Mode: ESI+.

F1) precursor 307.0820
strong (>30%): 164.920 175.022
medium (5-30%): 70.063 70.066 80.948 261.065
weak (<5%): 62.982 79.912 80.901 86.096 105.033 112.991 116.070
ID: Tentative composition C15H15O7+. This spectrum alone may not be enough to confirm it. RT 0.6 min.

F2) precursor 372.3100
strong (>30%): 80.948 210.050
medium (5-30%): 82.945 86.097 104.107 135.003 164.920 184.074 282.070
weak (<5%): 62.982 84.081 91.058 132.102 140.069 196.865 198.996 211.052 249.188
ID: Ion formula C21H42NO4+; adduct and structure open. A better scan would help confirm this. Much of the strong signal is not assigned to this ion. RT 0.5 min.

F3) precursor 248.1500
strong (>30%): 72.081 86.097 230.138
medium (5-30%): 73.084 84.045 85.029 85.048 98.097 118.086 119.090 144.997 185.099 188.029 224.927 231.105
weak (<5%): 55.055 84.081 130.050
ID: Mass differences fit C6H10O5 to 86.097. Tentative composition C11H22NO5+. A better scan would help confirm this. RT 0.6 min.

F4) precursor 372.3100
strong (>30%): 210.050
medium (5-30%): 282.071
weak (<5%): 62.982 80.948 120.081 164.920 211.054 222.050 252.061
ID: Tentative composition C21H42NO4+. A better scan would help confirm this. Much of the strong signal is not assigned to this ion. RT 0.6 min.

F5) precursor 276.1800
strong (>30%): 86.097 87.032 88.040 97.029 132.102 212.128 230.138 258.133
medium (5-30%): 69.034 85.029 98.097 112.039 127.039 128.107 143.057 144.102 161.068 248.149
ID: Likely inorganic or metal-containing ion. A better scan would help confirm this. RT 0.5 min.

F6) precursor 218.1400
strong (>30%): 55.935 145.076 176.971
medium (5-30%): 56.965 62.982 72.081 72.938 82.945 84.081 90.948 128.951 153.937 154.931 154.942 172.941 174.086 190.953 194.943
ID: Mass differences fit C6H10O4 to 72.081. Tentative composition C10H20NO4+. Much of the strong signal is not assigned to this ion. RT 0.6 min.

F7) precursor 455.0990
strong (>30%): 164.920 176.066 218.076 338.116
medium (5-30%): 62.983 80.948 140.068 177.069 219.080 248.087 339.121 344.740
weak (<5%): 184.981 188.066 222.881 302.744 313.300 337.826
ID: Likely inorganic or metal-containing ion. A better scan would help confirm this. RT 0.5 min.

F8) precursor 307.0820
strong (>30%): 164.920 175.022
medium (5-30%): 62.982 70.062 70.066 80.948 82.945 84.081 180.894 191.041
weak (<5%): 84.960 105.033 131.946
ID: By mass alone: 84.081 C5H10N+, 70.066 C4H8N+. RT 0.5 min.

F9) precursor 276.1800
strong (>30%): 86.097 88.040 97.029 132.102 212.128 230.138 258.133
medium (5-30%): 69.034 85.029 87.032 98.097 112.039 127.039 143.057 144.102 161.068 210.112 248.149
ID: Likely inorganic or metal-containing ion. A better scan would help confirm this. RT 0.5 min.

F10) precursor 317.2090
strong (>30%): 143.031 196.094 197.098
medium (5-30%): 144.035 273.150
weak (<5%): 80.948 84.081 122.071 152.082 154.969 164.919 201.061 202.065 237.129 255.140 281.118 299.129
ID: Tentative composition C15H29N2O5+. A better scan would help confirm this. Much of the strong signal is not assigned to this ion. RT 0.6 min.

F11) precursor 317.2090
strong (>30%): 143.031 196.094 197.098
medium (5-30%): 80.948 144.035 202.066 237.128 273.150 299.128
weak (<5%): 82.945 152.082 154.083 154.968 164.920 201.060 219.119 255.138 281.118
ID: Tentative composition C15H29N2O5+. A better scan would help confirm this. Much of the strong signal is not assigned to this ion. RT 0.5 min.

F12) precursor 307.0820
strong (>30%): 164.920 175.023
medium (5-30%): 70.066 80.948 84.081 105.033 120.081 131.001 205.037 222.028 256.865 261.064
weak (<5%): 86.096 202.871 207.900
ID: By mass alone: 84.081 C5H10N+, 70.066 C4H8N+. RT 0.6 min.

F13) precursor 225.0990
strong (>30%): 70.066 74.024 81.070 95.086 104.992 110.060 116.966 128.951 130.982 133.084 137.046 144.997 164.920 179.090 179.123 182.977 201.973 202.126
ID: Likely inorganic or metal-containing ion. A better scan would help confirm this. RT 0.6 min.

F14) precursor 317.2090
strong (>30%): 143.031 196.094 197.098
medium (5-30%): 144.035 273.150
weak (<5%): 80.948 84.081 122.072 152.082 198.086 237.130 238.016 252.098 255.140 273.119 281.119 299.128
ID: Tentative composition C15H29N2O5+. A better scan would help confirm this. Much of the strong signal is not assigned to this ion. RT 0.6 min.

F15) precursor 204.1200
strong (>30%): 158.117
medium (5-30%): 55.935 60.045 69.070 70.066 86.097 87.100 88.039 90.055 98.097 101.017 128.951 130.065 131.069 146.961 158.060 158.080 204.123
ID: Likely inorganic or metal-containing ion. A better scan would help confirm this. RT 0.5 min.

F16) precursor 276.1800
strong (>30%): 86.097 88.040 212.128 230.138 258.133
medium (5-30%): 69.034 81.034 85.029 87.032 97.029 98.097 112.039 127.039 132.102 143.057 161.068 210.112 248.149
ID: Likely inorganic or metal-containing ion. A better scan would help confirm this. RT 0.6 min.

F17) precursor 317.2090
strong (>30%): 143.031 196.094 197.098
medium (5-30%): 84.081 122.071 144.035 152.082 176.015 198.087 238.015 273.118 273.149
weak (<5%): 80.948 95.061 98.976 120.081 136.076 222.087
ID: Tentative composition C15H29N2O5+. A better scan would help confirm this. Much of the strong signal is not assigned to this ion. RT 0.6 min.

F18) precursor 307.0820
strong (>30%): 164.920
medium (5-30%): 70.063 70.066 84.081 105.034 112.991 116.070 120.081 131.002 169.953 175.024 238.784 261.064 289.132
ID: Tentative composition C15H15O7+. This spectrum alone may not be enough to confirm it. Much of the strong signal is not assigned to this ion. RT 0.6 min.

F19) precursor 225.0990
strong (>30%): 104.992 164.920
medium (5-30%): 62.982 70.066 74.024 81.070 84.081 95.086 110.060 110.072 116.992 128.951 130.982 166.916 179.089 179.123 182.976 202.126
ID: Likely inorganic or metal-containing ion. A better scan would help confirm this. RT 0.5 min.

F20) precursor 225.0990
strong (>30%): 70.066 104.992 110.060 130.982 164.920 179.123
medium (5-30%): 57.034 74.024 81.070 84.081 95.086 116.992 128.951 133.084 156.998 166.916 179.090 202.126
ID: Likely inorganic or metal-containing ion. A better scan would help confirm this. RT 0.6 min.

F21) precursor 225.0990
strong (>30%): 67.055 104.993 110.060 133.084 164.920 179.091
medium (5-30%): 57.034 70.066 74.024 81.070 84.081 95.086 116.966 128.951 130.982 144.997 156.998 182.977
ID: Likely inorganic or metal-containing ion. A better scan would help confirm this. RT 0.6 min.

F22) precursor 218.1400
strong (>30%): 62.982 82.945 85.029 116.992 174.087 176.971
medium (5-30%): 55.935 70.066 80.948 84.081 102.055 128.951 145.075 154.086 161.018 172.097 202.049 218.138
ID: Ion formula C10H20NO4+; adduct and structure open. A better scan would help confirm this. RT 0.5 min.

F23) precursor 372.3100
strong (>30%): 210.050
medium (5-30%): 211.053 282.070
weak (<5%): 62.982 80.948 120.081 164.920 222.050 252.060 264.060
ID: Tentative composition C21H42NO4+. A better scan would help confirm this. Much of the strong signal is not assigned to this ion. RT 0.6 min.

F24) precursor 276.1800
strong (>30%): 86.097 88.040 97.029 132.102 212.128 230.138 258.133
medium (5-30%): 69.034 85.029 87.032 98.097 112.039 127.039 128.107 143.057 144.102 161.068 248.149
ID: Likely inorganic or metal-containing ion. A better scan would help confirm this. RT 0.6 min.

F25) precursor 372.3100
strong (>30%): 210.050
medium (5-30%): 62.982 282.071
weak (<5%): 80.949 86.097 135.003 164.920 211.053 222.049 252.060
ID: Ion formula C21H42NO4+; adduct and structure open. A better scan would help confirm this. Much of the strong signal is not assigned to this ion. RT 0.6 min.

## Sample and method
Sample origin: Papio
MS platform: Q Exactive
Preparation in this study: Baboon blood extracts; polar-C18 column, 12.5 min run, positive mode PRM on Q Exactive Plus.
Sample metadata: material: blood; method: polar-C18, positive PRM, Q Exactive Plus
Dataset: Massive UTEP BB Pos PRM 04192019
Repository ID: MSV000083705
